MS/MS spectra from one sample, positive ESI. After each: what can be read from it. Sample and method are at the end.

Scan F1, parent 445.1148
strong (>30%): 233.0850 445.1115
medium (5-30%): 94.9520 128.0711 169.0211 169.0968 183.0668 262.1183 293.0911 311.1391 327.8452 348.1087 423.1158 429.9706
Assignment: Low-mass fragments fit 128.0711 C6H10NO2+. No confident formula. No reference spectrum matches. Retention 1.4 min.

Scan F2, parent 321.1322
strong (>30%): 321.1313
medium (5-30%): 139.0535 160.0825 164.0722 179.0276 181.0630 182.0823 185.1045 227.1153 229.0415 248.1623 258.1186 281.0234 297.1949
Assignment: No confident formula. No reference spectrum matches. Retention 2.6 min.

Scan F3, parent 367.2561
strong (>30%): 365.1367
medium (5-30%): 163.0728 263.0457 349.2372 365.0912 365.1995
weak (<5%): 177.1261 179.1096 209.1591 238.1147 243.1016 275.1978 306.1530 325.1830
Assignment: The ion is C18H36N2NaO4+. Another ion of the same compound would help confirm this. Much of the strong signal is not assigned to this ion. Retention 4.4 min.

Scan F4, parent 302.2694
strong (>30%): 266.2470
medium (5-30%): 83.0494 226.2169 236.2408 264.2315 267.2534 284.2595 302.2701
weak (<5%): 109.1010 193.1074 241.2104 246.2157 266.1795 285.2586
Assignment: Tentative composition C17H36NO3+. This scan alone may not settle the call. Retention 4.4 min.
Peak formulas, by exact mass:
- 302.2701 = C17H36NO3+ (precursor)
- 284.2595 = C17H34NO2+ (loss of H2O)
- 266.2470 = C17H32NO+ (loss of 2 H2O)
- 226.2169 = C14H28NO+ (loss of C3H8O2)
- 109.1010 = C8H13+
- 83.0494 = C5H7O+
Candidates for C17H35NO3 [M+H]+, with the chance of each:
- 2-dodecyl-5-(hydroxymethyl)pyrrolidine-3,4-diol, CCCCCCCCCCCCC1NC(CO)C(O)C1O: 0.12
- 2-(hydroxymethyl)-6-undecylpiperidine-3,4-diol, CCCCCCCCCCCC1CC(O)C(O)C(CO)N1: 0.10
- 5-dodecoxypiperidine-3,4-diol, CCCCCCCCCCCCOC1CNCC(O)C1O: 0.03
- something else: 0.75

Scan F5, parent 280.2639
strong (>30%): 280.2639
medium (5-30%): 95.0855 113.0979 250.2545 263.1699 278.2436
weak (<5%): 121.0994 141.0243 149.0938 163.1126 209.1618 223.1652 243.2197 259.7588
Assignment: Tentative composition C18H34NO+. Retention 4.7 min.

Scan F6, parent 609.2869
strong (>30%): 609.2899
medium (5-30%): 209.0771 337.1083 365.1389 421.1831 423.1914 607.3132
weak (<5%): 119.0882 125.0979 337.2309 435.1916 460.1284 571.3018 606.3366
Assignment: No confident formula. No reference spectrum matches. Retention 4.8 min.

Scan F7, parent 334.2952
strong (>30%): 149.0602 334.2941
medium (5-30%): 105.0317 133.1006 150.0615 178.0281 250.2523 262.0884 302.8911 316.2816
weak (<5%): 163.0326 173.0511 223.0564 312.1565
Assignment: Tentative composition C18H40NO4+. Retention 4.9 min.

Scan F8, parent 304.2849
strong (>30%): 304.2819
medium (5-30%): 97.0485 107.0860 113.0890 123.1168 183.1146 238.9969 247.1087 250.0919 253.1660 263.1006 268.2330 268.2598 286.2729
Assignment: No confident formula. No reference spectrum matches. Retention 4.9 min.

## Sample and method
Organism: Homo sapiens
Mass spectrometer: maXis
Material: feces
Study: Danone fermentation study
Keywords: fecal, fermentation, fermented foods
MassIVE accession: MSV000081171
